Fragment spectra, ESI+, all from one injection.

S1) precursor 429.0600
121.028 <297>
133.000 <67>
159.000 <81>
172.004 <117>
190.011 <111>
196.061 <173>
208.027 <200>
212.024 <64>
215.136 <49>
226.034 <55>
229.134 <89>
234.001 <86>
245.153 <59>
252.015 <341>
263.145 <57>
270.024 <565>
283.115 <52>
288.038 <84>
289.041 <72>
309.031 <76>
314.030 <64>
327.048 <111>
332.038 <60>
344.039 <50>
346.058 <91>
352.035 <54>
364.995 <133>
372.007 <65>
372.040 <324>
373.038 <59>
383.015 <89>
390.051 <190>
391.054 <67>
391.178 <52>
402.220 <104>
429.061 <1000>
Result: Neutral losses: C2H8NO4P to 288.038. Ranked ion formulas (unconfirmed): C16H17N2O10S+ (score 0.08, explains 96%). It comes off at 136 s.

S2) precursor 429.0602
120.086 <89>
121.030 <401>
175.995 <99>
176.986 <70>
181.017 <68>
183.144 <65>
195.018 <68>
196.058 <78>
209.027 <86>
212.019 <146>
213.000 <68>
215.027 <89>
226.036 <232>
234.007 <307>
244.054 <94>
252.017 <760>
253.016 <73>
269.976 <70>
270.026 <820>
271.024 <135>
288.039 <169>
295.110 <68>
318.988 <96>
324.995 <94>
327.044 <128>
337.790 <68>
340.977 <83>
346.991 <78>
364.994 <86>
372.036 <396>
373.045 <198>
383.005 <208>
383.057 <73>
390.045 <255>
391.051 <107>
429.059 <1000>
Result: Neutral losses: C2H8NO4P to 288.039. It comes off at 135 s.

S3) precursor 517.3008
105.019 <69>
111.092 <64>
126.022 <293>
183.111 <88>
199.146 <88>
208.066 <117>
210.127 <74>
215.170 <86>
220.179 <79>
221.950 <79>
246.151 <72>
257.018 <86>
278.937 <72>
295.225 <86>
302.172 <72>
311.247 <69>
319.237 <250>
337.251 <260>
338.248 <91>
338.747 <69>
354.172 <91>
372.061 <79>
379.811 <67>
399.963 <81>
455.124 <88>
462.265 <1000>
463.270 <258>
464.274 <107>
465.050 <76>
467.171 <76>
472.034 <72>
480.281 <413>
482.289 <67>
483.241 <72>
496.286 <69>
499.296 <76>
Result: Small ions: 111.092 C6H11N2+, 105.019 C3H5O4+. It comes off at 206 s.

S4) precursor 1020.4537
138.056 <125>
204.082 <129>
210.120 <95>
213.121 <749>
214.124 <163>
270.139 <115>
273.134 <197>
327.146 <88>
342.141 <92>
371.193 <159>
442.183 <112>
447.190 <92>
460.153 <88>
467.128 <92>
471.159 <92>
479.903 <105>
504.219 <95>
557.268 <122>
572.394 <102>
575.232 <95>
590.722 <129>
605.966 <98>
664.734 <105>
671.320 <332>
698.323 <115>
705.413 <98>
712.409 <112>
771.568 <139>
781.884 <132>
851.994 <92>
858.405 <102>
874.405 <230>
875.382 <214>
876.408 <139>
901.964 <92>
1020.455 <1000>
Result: Neutral losses: C6H10O5 to 858.405. Small ions: 138.056 C7H8NO2+. It comes off at 145 s.

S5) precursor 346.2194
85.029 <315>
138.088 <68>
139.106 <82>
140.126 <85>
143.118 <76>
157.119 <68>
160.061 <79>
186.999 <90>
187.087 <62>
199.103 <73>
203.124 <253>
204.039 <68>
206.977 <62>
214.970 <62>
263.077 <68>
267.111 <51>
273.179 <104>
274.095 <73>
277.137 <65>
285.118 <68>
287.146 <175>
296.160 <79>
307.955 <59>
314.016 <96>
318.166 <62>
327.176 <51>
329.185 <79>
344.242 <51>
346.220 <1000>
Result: Neutral losses: C3H9N to 287.146. Small ions: 85.029 C4H5O2+. It comes off at 176 s.

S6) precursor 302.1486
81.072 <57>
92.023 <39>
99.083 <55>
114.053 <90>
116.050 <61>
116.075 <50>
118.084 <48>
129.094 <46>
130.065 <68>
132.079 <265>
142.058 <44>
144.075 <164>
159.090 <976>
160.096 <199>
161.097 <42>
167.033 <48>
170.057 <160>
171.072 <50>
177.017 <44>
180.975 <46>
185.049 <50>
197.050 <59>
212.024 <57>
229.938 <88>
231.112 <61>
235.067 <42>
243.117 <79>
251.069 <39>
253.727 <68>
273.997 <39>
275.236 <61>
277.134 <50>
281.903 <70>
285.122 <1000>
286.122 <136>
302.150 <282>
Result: Likely trp-pro, NC(Cc1c[nH]c2ccccc12)C(=O)N1CCCC1C(=O)O or a close isomer (C16H19N3O3, [M+H]+). It comes off at 139 s.
Peak formulas, by exact mass: 302.150 C16H20N3O3+ precursor | 285.122 C16H17N2O3+ (NH3 lost) | 231.112 C13H15N2O2+ (C3H5NO lost) | 170.057 C6H8N3O3+ | 159.090 C10H11N2+ | 130.065 C9H8N+ | 116.050 C8H6N+
Ranked candidates for C16H19N3O3 [M+H]+: trp-pro, NC(Cc1c[nH]c2ccccc12)C(=O)N1CCCC1C(=O)O, p=0.73 | other, p=0.27

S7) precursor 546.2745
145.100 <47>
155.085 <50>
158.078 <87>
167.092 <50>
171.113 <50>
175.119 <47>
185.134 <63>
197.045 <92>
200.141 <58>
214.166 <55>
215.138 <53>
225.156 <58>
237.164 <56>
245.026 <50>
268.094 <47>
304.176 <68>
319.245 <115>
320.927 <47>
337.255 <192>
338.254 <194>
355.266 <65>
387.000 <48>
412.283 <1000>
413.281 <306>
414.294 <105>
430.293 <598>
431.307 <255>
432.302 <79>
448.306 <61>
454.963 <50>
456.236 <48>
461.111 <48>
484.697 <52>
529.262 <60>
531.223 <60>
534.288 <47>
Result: Tentatively CC(CCC(=O)NCC(=O)O)C1CCC2C3C(O)CC4CC(OS(=O)(=O)O)CCC4(C)C3CC(O)C12C or a related isomer (C26H43NO9S, [M+H]+). It comes off at 167 s.
Peak formulas, by exact mass: 448.306 C26H42NO5+ (H2O4S lost) | 355.266 C21H39O2S+ | 338.254 C16H36NO6+ | 319.245 C21H35S+ | 304.176 C14H26NO6+ | 245.026 C13H9O3S+ | 237.164 C18H21+ | 197.045 C9H9O5+ | 167.092 C6H15O5+ | 155.085 C12H11+ | 145.100 C11H13+
Ranked candidates for C26H43NO9S [M+H]+: CC(CCC(=O)NCC(=O)O)C1CCC2C3C(O)CC4CC(OS(=O)(=O)O)CCC4(C)C3CC(O)C12C, p=0.36 | CC(CCC(=O)NCC(=O)O)C1CCC2C3C(OS(=O)(=O)O)CC4CC(O)CCC4(C)C3CC(O)C12C, p=0.13 | other, p=0.51

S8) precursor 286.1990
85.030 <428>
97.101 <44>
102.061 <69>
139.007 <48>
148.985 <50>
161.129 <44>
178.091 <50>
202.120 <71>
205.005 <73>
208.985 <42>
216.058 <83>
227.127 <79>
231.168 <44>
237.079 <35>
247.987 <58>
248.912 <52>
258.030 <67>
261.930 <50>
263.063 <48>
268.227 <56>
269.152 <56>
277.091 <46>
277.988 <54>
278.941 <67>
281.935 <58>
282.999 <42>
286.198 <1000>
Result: Small ions: 85.030 C4H5O2+. It comes off at 188 s.

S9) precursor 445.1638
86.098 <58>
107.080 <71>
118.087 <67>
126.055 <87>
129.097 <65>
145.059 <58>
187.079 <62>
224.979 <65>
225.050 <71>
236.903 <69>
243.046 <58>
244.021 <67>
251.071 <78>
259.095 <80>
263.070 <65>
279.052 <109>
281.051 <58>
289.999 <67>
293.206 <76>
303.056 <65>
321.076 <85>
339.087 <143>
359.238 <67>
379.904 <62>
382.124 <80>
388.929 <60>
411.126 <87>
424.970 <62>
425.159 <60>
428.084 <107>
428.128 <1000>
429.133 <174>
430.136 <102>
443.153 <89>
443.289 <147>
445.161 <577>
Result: Small ions: 118.087 C5H12NO2+, 107.080 C3H11N2O2+. It comes off at 195 s.

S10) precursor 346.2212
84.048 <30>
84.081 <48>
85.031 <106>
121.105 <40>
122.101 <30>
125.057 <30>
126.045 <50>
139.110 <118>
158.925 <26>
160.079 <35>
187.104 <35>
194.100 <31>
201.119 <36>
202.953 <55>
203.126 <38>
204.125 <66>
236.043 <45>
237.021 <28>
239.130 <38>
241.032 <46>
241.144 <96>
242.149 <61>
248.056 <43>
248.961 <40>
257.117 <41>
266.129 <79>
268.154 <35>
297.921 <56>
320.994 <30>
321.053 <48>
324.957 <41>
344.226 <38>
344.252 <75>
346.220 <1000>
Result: Ion formula probably C17H32NO6+. A better scan would help confirm this. It comes off at 175 s.

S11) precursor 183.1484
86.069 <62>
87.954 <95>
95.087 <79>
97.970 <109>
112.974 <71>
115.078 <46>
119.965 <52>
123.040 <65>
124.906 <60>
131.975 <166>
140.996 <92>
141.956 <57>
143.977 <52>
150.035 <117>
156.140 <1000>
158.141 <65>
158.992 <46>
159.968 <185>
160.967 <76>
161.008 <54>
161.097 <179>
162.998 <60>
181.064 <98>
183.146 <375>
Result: Likely formula C10H18N2O ([M+H]+, ion C10H19N2O+). A better scan would help confirm this. It comes off at 183 s.
Peak formulas, by exact mass: 156.140 C9H18NO+ (HCN lost)

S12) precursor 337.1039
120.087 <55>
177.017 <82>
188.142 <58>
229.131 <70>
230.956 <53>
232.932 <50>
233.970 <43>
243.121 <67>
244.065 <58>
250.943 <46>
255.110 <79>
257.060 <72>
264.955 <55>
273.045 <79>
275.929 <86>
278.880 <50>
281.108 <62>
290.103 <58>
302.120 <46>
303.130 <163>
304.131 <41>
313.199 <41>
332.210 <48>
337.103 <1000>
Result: Ion formula probably C18H18NaO5+. Another ion of the same compound would help confirm this. It comes off at 197 s.

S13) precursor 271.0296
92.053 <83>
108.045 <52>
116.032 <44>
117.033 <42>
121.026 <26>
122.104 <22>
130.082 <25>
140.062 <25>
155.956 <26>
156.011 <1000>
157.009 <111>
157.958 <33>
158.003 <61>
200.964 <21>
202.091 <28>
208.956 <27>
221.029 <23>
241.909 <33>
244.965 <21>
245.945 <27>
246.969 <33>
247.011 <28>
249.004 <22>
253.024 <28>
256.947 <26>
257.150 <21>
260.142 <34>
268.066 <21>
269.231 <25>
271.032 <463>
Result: Likely sulfamethizole, Cc1nnc(NS(=O)(=O)c2ccc(N)cc2)s1 (C9H10N4O2S2, [M+H]+). Class: Benzene and substituted derivatives. It comes off at 130 s.
Peak formulas, by exact mass: 271.032 C9H11N4O2S2+ precursor | 158.003 C4H4N3O2S+ | 156.011 C6H6NO2S+ from *S(=O)(=O)c1ccc(N)cc1 | 108.045 C6H6NO+
Ranked candidates for C9H10N4O2S2 [M+H]+: sulfamethizole, Cc1nnc(NS(=O)(=O)c2ccc(N)cc2)s1, p=0.89 | other, p=0.11

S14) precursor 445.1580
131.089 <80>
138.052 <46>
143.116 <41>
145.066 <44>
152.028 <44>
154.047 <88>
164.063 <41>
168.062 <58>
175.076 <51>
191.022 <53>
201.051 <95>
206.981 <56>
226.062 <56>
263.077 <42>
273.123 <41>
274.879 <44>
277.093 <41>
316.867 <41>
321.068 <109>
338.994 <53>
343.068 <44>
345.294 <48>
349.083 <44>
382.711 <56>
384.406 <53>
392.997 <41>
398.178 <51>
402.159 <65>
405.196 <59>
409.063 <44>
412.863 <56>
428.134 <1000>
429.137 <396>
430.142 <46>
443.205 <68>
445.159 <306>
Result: Neutral losses: NH3 to 428.134. Ranked ion formulas (unconfirmed): C18H29N4O5S2+ (score 0.18, explains 65%). It comes off at 202 s.

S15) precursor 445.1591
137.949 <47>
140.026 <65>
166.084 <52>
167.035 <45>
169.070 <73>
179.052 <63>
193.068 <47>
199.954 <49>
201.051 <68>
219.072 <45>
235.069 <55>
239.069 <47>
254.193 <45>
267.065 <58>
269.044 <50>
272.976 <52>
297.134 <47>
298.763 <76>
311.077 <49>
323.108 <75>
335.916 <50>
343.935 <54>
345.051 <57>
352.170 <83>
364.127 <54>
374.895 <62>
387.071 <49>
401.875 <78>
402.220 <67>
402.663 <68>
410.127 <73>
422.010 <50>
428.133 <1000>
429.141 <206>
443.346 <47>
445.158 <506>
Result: Neutral losses: NH3 to 428.133. Ranked ion formulas (unconfirmed): C20H24F3N2O6+ (score 0.45, explains 70%). It comes off at 206 s.

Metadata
Species: Homo sapiens
Mass spectrometer: impact
Time: day 2
Clinical group: healthy
Method: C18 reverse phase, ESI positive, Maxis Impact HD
Extract: ethanol-water (9:1)
Material: feces
Study: Malawi Legume Study
